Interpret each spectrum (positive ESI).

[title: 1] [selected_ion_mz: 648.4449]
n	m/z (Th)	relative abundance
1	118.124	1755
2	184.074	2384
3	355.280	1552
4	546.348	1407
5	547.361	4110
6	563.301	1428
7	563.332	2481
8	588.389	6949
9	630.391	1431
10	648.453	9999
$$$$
Small ions: 118.124 C6H16NO+. RT = 136 s

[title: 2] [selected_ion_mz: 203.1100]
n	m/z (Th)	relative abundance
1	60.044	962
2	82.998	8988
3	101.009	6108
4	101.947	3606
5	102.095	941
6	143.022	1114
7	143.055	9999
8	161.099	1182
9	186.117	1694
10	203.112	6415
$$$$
Mass differences fit C2H2O to 161.099. Small ions: 60.044 C2H6NO+. RT = 319 s

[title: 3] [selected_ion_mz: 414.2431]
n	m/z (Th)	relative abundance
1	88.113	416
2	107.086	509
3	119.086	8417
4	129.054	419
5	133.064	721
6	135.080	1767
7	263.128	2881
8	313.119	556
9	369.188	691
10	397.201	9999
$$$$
Small ions: 119.086 C9H11+, 107.086 C8H11+. RT = 50 s

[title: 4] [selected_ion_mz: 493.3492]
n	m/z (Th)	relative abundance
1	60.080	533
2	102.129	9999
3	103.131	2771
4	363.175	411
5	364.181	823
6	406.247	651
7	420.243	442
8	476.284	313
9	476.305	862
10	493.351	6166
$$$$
Ion formula C27H50NaO6+; adduct and structure open. Another ion of the same compound would help confirm this. RT = 312 s

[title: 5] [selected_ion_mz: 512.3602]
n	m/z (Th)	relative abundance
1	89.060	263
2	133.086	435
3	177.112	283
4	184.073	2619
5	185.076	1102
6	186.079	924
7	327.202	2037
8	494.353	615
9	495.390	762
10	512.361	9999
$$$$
Mass differences fit H2O to 494.353. Small ions: 89.060 C4H9O2+. RT = 107 s

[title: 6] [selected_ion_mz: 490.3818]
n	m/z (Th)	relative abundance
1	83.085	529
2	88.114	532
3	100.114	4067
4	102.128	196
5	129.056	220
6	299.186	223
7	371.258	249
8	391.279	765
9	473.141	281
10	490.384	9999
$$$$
Small ions: 129.056 C6H9O3+, 83.085 C6H11+. RT = 168 s

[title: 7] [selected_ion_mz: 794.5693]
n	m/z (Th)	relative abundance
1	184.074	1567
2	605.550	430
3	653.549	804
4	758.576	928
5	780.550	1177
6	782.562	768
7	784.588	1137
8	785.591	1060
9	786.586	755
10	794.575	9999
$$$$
Ion formula probably C45H81NO8P+. The call may need more than this one scan. RT = 383 s

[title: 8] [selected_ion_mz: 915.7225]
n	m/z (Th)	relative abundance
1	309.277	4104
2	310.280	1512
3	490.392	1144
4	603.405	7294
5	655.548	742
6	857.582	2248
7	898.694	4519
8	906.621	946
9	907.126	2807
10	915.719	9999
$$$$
Mass differences fit NH3 to 898.694. RT = 349 s

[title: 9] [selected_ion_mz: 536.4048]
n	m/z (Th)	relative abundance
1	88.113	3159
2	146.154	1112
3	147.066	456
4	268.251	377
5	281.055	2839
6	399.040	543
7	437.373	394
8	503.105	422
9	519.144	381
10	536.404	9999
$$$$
Small ions: 146.154 C8H20NO+, 88.113 C5H14N+. RT = 233 s

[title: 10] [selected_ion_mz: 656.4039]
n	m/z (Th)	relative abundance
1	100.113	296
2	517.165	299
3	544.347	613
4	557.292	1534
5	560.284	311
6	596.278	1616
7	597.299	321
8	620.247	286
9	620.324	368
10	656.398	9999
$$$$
Small ions: 100.113 C6H14N+. RT = 105 s

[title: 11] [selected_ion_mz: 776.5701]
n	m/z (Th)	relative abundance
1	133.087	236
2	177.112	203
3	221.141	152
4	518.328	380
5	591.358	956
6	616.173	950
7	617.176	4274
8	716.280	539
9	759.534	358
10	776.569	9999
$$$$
Ion formula probably C38H82NO14+. A better scan would help confirm this. RT = 92 s

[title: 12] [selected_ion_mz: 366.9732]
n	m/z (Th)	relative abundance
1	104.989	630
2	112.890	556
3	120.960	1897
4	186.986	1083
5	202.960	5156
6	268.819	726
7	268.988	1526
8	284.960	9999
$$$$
Reads as inorganic or metal-containing ion. RT = 24 s

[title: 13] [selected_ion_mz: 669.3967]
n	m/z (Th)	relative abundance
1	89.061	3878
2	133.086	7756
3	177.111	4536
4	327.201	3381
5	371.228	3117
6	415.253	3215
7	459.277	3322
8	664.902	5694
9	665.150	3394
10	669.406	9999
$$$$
Small ions: 89.061 C4H9O2+. Commonly read as 89.061 (polyethylene glycol unit), though other structures fit. RT = 17 s

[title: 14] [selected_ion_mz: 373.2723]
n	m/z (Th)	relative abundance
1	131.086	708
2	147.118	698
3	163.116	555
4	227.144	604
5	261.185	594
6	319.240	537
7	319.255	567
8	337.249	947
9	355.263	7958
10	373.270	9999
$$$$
Mass differences fit H2O to 355.263. Small ions: 131.086 C10H11+. RT = 30 s

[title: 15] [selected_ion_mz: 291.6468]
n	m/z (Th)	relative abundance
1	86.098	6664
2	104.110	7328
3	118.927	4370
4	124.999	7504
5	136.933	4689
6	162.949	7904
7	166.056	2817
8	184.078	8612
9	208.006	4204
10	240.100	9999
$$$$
Not annotated. RT = 73 s

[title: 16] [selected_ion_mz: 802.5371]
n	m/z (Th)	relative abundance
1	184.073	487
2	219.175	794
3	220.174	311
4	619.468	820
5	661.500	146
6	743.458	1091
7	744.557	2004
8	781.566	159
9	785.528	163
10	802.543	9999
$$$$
Ion formula probably C46H77NO8P+. RT = 364 s

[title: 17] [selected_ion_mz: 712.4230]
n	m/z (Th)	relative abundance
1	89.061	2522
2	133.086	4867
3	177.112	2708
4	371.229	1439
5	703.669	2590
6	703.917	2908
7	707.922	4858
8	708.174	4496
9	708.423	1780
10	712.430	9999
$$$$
Small ions: 89.061 C4H9O2+. Commonly read as 89.061 (polyethylene glycol unit), though other structures fit. RT = 18 s

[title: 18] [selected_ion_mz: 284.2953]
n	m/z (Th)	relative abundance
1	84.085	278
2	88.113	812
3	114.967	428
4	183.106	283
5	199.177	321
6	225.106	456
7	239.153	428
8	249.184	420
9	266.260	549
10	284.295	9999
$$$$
Ion formula probably C18H38NO+. RT = 183 s

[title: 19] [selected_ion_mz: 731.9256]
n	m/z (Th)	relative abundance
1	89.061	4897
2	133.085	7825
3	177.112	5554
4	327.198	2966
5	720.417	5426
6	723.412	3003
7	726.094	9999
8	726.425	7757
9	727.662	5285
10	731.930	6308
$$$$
Small ions: 89.061 C4H9O2+. Commonly read as 89.061 (polyethylene glycol unit), though other structures fit. RT = 18 s

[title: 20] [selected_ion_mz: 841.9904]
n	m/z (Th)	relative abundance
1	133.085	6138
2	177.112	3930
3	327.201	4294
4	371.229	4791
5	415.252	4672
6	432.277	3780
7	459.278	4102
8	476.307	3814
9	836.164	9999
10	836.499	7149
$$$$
Unknown. RT = 18 s

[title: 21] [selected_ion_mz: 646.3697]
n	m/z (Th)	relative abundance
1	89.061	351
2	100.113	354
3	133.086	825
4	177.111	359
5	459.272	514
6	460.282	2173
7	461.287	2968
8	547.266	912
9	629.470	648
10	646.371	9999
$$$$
Small ions: 100.113 C6H14N+. RT = 90 s

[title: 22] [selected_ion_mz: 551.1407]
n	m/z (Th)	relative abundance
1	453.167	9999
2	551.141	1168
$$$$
Mass differences fit H3PO4 to 453.167. Ranked ion formulas (unconfirmed): C22H33O12P2+ 0.09. RT = 36 s

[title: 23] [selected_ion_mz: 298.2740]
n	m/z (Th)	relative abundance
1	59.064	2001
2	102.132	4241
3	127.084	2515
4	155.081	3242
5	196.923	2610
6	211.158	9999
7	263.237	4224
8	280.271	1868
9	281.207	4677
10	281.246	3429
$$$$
Mass differences fit H2O + NH3 to 263.237. RT = 114 s

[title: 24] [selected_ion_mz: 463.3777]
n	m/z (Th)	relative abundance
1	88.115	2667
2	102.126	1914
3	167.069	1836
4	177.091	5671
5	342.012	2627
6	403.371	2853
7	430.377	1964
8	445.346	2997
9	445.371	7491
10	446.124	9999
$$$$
Ion formula probably C29H51O4+. RT = 320 s

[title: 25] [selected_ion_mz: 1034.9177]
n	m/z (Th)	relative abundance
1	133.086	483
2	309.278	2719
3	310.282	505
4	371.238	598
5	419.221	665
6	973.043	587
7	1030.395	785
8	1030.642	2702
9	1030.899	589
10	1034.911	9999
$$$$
Unassigned. RT = 249 s

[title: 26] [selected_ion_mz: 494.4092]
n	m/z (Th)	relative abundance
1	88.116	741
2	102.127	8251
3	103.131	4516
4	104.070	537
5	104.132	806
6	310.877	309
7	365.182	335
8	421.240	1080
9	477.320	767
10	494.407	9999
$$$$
Small ions: 104.070 C4H10NO2+, 102.127 C6H16N+. RT = 300 s

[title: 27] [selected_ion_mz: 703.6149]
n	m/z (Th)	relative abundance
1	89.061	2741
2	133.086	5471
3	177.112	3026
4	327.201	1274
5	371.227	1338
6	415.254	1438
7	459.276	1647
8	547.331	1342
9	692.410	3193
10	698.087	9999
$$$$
Small ions: 89.061 C4H9O2+. Commonly read as 89.061 (polyethylene glycol unit), though other structures fit. RT = 18 s

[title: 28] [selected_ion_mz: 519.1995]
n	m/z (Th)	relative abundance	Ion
1	437.193	9999	C24H30NaO6+ loss of C4H2O2
2	453.170	389
3	459.177	245
4	519.194	1597	C28H32NaO8+ (precursor)
$$$$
Ion formula probably C28H32NaO8+. RT = 33 s

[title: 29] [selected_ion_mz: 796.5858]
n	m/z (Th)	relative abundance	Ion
1	184.073	1402	C5H15NO4P+
2	579.534	358	C37H71O4+
3	580.537	2080
4	737.450	536
5	779.562	399	C45H80O8P+ loss of NH3
6	784.587	258
7	785.588	322
8	786.592	198
9	794.039	67
10	796.582	9999	C45H83NO8P+ (precursor)
$$$$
Ion formula probably C45H83NO8P+. RT = 383 s

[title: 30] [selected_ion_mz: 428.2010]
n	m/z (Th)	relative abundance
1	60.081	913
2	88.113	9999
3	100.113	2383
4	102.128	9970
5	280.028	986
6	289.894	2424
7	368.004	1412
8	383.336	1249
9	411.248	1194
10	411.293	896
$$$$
Small ions: 102.128 C6H16N+, 100.113 C6H14N+, 88.113 C5H14N+, 60.081 C3H10N+. Ranked ion formulas (unconfirmed): C31H26NO+ 0.24. RT = 178 s

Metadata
Source: Rattus norvegicus
Study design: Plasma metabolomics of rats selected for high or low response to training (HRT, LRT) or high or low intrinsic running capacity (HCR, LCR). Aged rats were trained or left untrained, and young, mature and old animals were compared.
Strain: low capacity runner (LCR)
Treatment: untrained control
Method: RP LC-QTOF
Time: 126 week of age
Material: plasma
Sex: Male
Study: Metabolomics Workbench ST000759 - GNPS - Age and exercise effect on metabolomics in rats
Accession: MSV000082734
